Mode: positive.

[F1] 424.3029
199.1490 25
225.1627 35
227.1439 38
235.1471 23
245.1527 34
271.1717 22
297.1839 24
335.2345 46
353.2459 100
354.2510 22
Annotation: Ion formula C24H42NO5+; adduct and structure open. Observed at 306 s.

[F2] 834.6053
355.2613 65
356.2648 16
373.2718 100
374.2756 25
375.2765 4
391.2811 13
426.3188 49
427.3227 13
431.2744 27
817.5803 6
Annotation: Ion formula C48H84NO10+; adduct and structure open. Observed at 323 s.

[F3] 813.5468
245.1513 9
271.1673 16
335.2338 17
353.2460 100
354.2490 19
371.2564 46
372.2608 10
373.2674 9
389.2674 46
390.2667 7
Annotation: Ion formula C48H77O10+; adduct and structure open. A better scan would help confirm this. Confidence 0.98. Observed at 305 s.
Peaks:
- m/z 353.2460 C24H33O2+
- m/z 371.2564 C24H35O3+
- m/z 389.2674 C24H37O4+

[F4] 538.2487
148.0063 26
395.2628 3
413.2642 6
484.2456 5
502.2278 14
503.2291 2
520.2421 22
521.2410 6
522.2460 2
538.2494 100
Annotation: Mass differences fit H2O to 520.2421. Candidate ion formulas, none certain: C30H34F2N3O4+ (76% of fragment height); C27H35F3N3O5+ (76% of fragment height). Observed at 313 s.

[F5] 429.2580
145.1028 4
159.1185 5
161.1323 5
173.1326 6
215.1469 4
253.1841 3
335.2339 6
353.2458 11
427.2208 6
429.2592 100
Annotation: Ion formula C24H38NaO5+; adduct and structure open. Observed at 304 s.

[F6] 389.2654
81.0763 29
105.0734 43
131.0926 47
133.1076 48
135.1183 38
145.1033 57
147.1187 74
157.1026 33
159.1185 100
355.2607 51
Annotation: Ion formula C24H37O4+; adduct and structure open. A better scan would help confirm this. Some main peaks are unassigned, so the spectrum may be mixed. Observed at 309 s.

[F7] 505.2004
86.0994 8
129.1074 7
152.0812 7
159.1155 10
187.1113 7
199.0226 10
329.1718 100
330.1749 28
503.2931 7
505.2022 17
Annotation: Best ion formula, uncertain: C24H34NaO10+. Confidence 0.80. Observed at 286 s.
Peaks:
- m/z 187.1113 C13H15O+
- m/z 199.0226 C6H8NaO6+
- m/z 329.1718 C18H26NaO4+
- m/z 505.2022 C24H34NaO10+ precursor

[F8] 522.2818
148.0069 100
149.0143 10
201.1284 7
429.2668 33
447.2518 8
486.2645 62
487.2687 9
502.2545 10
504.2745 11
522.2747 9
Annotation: Ion C26H45NNaO6S+, likely [M+Na]+ of C26H45NO6S; structure open. Confidence 0.73. Observed at 303 s.
Peaks:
- m/z 148.0069 C4H6NO3S+
- m/z 201.1284 C14H17O+
- m/z 504.2745 C26H43NNaO5S+ (H2O lost)
Possible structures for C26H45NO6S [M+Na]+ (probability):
- Taurodeoxycholic acid, CC(CCC(=O)NCCS(=O)(=O)O)C1CCC2C3CCC4CC(O)CCC4(C)C3CC(O)C12C: 0.23
- CC(CCC(=O)NCCS(=O)(=O)O)C1CCC2C1C(C)CC1C2C(O)CC2CC(O)CCC21C: 0.04
- other: 0.73

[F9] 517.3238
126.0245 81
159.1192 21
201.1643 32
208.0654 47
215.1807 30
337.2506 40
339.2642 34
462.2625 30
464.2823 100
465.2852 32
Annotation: Likely Taurodeoxycholic acid, CC(CCC(=O)NCCS(=O)(=O)O)C1CCC2C3CCC4CC(O)CCC4(C)C3CC(O)C12C or a close isomer (C26H45NO6S, [M+NH4]+). Confidence 0.82. Observed at 314 s.
Peaks:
- m/z 126.0245 C5H6N2S+•
- m/z 201.1643 C15H21+
- m/z 208.0654 C7H14NO4S+
- m/z 215.1807 C16H23+
- m/z 339.2642 C19H35N2O3+
- m/z 464.2823 C26H42NO4S+ (2 H2O + NH3 lost)
Possible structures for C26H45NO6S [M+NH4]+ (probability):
- Taurodeoxycholic acid, CC(CCC(=O)NCCS(=O)(=O)O)C1CCC2C3CCC4CC(O)CCC4(C)C3CC(O)C12C: 0.42
- CC(CCC(=O)NCCS(=O)(=O)O)C1CCC2C3C(O)CC4CCCCC4(C)C3CC(O)C12C: 0.05
- CC(CCC(=O)NCCS(=O)(=O)O)C1CCC2C1C(C)CC1C2C(O)CC2CC(O)CCC21C: 0.04
- other: 0.49

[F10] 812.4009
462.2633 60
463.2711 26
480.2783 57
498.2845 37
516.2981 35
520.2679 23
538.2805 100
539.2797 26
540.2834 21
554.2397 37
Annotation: Best ion formula, uncertain: C40H62NO16+. A better scan would help confirm this. Confidence 0.78. Observed at 285 s.
Peaks:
- m/z 462.2633 C26H38O7+•
- m/z 463.2711 C26H39O7+
- m/z 480.2783 C22H42NO10+
- m/z 498.2845 C29H40NO6+
- m/z 516.2981 C29H42NO7+
- m/z 520.2679 C28H40O9+•
- m/z 538.2805 C28H42O10+•
- m/z 554.2397 C27H38O12+•

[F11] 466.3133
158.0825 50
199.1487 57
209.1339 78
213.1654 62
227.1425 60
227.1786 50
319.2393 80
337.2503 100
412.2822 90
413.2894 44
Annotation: Ion formula C26H44NO6+; adduct and structure open. Class: Steroids and steroid derivatives. A better scan would help confirm this. Confidence 0.98. Observed at 297 s.
Peaks:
- m/z 199.1487 C15H19+
- m/z 209.1339 C16H17+
- m/z 213.1654 C16H21+
- m/z 227.1425 C16H19O+
- m/z 227.1786 C17H23+
- m/z 412.2822 C23H40O6+•
- m/z 413.2894 C23H41O6+ (C3H3N lost)

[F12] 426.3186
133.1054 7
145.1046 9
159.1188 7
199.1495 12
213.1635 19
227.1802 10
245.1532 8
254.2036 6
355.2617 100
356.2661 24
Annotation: Likely cholic acid, CC(CCC(=O)O)C1CCC2C3C(O)CC4CC(O)CCC4(C)C3CC(O)C12C or a close isomer (C24H40O5, [M+NH4]+). Class: Steroids and steroid derivatives. A better scan would help confirm this. Confidence 0.83. Observed at 324 s.
Peaks:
- m/z 199.1495 C15H19+
- m/z 213.1635 C16H21+
- m/z 227.1802 C17H23+
- m/z 355.2617 C24H35O2+ (H9NO3 lost)
Possible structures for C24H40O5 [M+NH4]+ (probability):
- Muricholic acid, CC(CCC(=O)O)C1CCC2C3C(O)C(O)C4CC(O)CCC4(C)C3CCC12C: 0.12
- avicholic acid, CC(CCC(=O)O)C1C(O)CC2C3C(O)CC4CC(O)CCC4(C)C3CCC21C: 0.08
- cholic acid, CC(CCC(=O)O)C1CCC2C3C(O)CC4CC(O)CCC4(C)C3CC(O)C12C: 0.08
- 1beta,3alpha,7alpha-Trihydroxy-5beta-cholan-24-oic Acid, CC(CCC(=O)O)C1CCC2C3C(O)CC4CC(O)CC(O)C4(C)C3CCC12C: 0.06
- other: 0.66

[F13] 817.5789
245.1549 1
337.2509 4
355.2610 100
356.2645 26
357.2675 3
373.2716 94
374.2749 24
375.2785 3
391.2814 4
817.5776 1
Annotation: Ion formula C48H81O10+; adduct and structure open. A better scan would help confirm this. Observed at 323 s.

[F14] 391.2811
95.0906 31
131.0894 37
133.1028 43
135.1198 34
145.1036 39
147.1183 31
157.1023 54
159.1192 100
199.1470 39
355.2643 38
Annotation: Ion formula C24H39O4+; adduct and structure open. Some main peaks are unassigned, so the spectrum may be mixed. Observed at 310 s.

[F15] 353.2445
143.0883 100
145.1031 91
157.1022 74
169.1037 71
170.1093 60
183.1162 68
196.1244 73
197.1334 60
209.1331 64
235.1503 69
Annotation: Ion formula C24H33O2+; adduct and structure open. Class: Steroids and steroid derivatives. Confidence 1.00. Observed at 304 s.
Peaks:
- m/z 157.1022 C12H13+
- m/z 170.1093 C13H14+•
- m/z 183.1162 C14H15+
- m/z 196.1244 C15H16+•
- m/z 197.1334 C15H17+
- m/z 209.1331 C16H17+

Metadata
Sample origin: Mus musculus
Acquired on: maXis 4G
Study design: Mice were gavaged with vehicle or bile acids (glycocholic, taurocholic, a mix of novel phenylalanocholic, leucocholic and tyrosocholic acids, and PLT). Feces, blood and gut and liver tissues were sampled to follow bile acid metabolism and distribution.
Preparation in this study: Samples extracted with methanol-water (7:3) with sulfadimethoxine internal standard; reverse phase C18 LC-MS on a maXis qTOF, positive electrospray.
Sample: treatment: PLT bile acid gavage; extract: methanol-water (7:3); material: duodenum
Study: Bile acids gavage experiment
Keywords: bile acids, mice
